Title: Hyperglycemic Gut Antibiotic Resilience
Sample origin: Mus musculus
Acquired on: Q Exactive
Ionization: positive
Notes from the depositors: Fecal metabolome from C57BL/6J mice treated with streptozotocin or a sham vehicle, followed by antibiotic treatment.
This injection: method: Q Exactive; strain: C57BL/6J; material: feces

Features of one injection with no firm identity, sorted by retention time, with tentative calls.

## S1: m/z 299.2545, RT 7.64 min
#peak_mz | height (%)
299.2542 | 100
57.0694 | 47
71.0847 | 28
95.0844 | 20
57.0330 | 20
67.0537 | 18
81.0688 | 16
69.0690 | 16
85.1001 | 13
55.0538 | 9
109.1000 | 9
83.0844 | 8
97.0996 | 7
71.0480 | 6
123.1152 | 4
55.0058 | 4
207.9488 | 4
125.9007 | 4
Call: Low-mass fragments fit 71.0847 C5H11+, 69.0690 C5H9+, 67.0537 C5H7+, 57.0694 C4H9+, 57.0330 C3H5O+, 55.0538 C4H7+.

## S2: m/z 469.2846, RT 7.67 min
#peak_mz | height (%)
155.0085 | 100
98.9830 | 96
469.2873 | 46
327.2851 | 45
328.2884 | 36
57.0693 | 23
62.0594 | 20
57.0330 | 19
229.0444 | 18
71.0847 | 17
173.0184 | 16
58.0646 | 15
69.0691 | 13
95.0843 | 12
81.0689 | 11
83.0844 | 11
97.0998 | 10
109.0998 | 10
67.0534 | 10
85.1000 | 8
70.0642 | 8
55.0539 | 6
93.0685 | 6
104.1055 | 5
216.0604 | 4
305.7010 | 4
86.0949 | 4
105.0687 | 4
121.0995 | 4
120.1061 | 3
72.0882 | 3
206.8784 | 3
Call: Low-mass fragments fit 71.0847 C5H11+, 69.0691 C5H9+, 67.0534 C5H7+, 62.0594 C2H8NO+, 58.0646 C3H8N+, 57.0693 C4H9+, 57.0330 C3H5O+, 55.0539 C4H7+.

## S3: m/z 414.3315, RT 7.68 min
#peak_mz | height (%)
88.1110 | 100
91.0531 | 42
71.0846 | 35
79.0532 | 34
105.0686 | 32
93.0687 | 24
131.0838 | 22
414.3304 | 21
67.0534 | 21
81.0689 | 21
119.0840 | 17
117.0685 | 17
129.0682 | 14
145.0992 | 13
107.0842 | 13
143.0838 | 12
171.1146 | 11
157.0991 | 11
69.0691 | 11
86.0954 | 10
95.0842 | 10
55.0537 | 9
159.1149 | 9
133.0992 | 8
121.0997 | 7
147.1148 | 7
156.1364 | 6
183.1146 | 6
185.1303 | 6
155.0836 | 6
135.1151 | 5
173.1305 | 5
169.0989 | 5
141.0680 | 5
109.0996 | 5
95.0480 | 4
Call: Low-mass fragments fit 69.0691 C5H9+, 67.0534 C5H7+, 55.0537 C4H7+.

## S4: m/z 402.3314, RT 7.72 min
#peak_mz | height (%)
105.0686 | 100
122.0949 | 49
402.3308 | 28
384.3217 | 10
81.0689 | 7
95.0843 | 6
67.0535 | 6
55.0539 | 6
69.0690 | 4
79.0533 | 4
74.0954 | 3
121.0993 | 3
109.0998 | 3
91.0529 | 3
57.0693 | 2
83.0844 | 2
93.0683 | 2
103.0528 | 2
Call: Low-mass fragments fit 67.0535 C5H7+, 55.0539 C4H7+.

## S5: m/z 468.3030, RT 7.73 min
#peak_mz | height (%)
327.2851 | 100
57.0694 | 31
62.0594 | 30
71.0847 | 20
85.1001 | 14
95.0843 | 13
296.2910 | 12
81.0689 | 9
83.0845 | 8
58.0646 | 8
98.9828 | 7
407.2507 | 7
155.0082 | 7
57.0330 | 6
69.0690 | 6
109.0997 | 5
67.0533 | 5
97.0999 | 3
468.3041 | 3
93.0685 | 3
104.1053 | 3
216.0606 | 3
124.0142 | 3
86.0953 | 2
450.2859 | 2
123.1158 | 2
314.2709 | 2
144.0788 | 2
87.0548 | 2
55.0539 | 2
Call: Neutral losses: C2H8NO4P to 327.2851. Low-mass fragments fit 71.0847 C5H11+, 69.0690 C5H9+, 62.0594 C2H8NO+, 58.0646 C3H8N+, 57.0694 C4H9+, 57.0330 C3H5O+.

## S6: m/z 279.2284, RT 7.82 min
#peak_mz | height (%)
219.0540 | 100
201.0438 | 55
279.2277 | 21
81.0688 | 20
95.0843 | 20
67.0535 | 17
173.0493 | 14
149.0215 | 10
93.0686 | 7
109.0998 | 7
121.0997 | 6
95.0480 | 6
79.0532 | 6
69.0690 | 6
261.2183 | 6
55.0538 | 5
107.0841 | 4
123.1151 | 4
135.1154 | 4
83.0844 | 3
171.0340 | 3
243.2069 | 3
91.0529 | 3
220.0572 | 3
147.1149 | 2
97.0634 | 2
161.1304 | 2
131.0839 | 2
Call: Low-mass fragments fit 69.0690 C5H9+, 67.0535 C5H7+.

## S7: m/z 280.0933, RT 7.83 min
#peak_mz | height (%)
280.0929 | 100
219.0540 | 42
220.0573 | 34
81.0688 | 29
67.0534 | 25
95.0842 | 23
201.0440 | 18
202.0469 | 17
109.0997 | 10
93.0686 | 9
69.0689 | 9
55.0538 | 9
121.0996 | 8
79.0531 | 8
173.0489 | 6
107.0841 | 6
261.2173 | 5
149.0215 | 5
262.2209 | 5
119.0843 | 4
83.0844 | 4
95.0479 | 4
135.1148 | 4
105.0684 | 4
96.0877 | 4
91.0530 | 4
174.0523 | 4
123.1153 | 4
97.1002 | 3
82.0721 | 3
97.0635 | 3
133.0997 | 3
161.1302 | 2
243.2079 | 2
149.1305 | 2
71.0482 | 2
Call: Best ion formula, uncertain: C8H20NNaO6P+. This spectrum alone may not be enough to confirm it.

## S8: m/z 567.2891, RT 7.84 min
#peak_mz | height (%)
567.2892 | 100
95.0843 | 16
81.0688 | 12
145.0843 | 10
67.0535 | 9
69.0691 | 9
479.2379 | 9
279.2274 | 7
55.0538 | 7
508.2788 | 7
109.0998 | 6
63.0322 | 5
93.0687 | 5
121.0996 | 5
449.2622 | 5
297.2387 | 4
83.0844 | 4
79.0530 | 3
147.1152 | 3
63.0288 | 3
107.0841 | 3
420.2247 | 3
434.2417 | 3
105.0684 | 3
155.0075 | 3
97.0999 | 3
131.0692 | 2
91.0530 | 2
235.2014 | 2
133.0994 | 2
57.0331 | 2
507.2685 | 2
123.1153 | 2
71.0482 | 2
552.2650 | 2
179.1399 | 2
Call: Neutral losses: C2H4O2 to 507.2685. Low-mass fragments fit 69.0691 C5H9+, 67.0535 C5H7+, 57.0331 C3H5O+, 55.0538 C4H7+.
